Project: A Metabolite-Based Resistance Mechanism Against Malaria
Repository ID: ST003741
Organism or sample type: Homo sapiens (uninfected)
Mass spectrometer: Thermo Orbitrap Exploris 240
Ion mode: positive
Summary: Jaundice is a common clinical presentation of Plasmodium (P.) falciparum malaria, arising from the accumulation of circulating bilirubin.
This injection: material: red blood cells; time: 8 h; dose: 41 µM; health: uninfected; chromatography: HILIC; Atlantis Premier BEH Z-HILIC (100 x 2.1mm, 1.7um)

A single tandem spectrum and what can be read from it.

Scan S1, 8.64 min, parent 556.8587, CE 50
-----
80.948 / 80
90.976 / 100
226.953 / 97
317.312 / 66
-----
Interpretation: Likely inorganic or metal-containing ion. Estimated probability 0.80.
